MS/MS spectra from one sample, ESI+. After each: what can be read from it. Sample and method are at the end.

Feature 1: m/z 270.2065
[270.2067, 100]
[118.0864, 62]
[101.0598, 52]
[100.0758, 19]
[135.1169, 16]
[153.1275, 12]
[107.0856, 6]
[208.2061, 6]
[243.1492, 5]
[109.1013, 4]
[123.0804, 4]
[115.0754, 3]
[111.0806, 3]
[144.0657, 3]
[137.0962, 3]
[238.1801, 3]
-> Likely formula C15H27NO3 ([M+H]+, ion C15H28NO3+). Eluted at 327 s.
Peak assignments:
100.0758 = C5H10NO+
101.0598 = C5H9O2+
107.0856 = C8H11+
109.1013 = C8H13+
111.0806 = C7H11O+
115.0754 = C6H11O2+
118.0864 = C5H12NO2+
123.0804 = C8H11O+
135.1169 = C10H15+
137.0962 = C9H13O+
144.0657 = C6H10NO3+
153.1275 = C10H17O+
208.2061 = C14H26N+
238.1801 = C14H24NO2+
270.2067 = C15H28NO3+ (precursor)

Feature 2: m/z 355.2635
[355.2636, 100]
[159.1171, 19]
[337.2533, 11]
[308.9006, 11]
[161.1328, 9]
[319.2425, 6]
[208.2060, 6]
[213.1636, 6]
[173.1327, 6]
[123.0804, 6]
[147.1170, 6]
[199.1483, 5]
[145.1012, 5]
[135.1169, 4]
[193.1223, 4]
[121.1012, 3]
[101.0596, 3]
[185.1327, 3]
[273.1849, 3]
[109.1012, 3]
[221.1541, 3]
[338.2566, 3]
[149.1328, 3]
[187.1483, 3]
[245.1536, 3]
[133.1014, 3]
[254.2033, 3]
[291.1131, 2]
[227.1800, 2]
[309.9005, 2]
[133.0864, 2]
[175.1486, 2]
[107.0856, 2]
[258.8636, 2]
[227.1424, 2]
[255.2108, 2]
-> Likely formula C24H38O4 ([M+H-2H2O]+, ion C24H35O2+). Eluted at 332 s.
Peak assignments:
101.0596 = C5H9O2+
107.0856 = C8H11+
109.1012 = C8H13+
121.1012 = C9H13+
123.0804 = C8H11O+
133.1014 = C10H13+
135.1169 = C10H15+
145.1012 = C11H13+
147.1170 = C11H15+
149.1328 = C11H17+
159.1171 = C12H15+
161.1328 = C12H17+
173.1327 = C13H17+
175.1486 = C13H19+
185.1327 = C14H17+
187.1483 = C14H19+
193.1223 = C12H17O2+
199.1483 = C15H19+
213.1636 = C16H21+
221.1541 = C14H21O2+
227.1424 = C16H19O+
227.1800 = C17H23+
245.1536 = C16H21O2+
254.2033 = C19H26+•
255.2108 = C19H27+
273.1849 = C18H25O2+
319.2425 = C24H31+
337.2533 = C24H33O+
355.2636 = C24H35O2+ (precursor)

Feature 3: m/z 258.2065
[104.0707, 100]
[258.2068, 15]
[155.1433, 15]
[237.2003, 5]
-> Likely formula C14H27NO3 ([M+H]+, ion C14H28NO3+). Eluted at 356 s.
Peak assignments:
104.0707 = C4H10NO2+
155.1433 = C10H19O+
258.2068 = C14H28NO3+ (precursor)

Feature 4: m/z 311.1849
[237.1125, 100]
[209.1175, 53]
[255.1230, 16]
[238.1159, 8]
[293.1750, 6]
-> Likely formula C17H26O5 ([M+H]+, ion C17H27O5+). Eluted at 364 s.
Peak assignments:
209.1175 = C12H17O3+
237.1125 = C13H17O4+
255.1230 = C13H19O5+
293.1750 = C17H25O4+

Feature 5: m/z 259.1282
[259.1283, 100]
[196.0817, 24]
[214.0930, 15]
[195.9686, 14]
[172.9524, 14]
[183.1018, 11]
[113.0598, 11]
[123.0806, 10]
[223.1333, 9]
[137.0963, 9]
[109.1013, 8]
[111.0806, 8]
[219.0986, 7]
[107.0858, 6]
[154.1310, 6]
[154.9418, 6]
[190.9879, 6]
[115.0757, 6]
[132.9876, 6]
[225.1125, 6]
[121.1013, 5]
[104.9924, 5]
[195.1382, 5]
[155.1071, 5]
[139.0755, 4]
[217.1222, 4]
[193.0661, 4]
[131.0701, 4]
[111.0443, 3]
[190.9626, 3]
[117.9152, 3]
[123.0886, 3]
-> By mass alone: 155.1071 C9H15O2+, 131.0701 C6H11O3+, 123.0806 C8H11O+, 121.1013 C9H13+, 115.0757 C6H11O2+, 113.0598 C6H9O2+, 111.0806 C7H11O+, 111.0443 C6H7O2+, 107.0858 C8H11+. Eluted at 366 s.

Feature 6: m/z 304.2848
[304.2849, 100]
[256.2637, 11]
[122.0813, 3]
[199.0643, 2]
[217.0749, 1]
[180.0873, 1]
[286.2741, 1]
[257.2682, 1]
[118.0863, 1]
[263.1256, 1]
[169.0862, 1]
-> Tentatively N,N-bis(2-hydroxyethyl)tridecan-1-amine oxide, CCCCCCCCCCCCC[N+]([O-])(CCO)CCO or a related isomer (C17H37NO3, [M+H]+). Eluted at 367 s.
Ranked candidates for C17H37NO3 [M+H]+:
0.66 N,N-bis(2-hydroxyethyl)tridecan-1-amine oxide, CCCCCCCCCCCCC[N+]([O-])(CCO)CCO
0.34 none of these
Peak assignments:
118.0863 = C5H12NO2+
122.0813 = C4H12NO3+
256.2637 = C16H34NO+
286.2741 = C17H36NO2+
304.2849 = C17H38NO3+ (precursor)

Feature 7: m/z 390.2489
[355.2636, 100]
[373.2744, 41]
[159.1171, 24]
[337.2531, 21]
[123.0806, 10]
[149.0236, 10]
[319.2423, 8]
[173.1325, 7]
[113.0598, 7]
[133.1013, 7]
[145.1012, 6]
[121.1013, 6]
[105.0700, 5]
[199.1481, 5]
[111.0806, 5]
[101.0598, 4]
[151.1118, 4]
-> Best ion formula, uncertain: C19H36NO7+. This scan alone may not settle the call. Much of the strong signal is not assigned to this ion. Eluted at 368 s.

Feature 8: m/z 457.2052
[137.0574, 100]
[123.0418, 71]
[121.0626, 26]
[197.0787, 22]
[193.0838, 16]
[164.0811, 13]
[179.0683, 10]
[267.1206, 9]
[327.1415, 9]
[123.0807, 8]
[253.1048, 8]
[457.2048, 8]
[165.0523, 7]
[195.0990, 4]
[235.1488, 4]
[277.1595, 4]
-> Likely formula C20H34O10 ([M+Na]+, ion C20H34NaO10+). Eluted at 392 s.
Peak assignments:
121.0626 = C6H10NaO+
123.0418 = C5H8NaO2+
123.0807 = C8H11O+
137.0574 = C6H10NaO2+
165.0523 = C7H10NaO3+
179.0683 = C8H12NaO3+
193.0838 = C9H14NaO3+
195.0990 = C9H16NaO3+
197.0787 = C8H14NaO4+
235.1488 = C18H19+
253.1048 = C11H18NaO5+
267.1206 = C12H20NaO5+
327.1415 = C14H24NaO7+
457.2048 = C20H34NaO10+ (precursor)

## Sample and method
Sample origin: Pseudomonas sp. OK266
Acquired on: Q Exactive
Preparation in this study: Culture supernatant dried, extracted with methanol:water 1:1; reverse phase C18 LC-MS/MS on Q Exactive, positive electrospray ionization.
Run details: strain: Pseudomonas sp. OK266; method: C18 reverse phase, positive mode, Q Exactive; medium: R2A; extract: methanol-water (1:1); material: culture supernatant
Project: Populus trees 153 microbial isolates
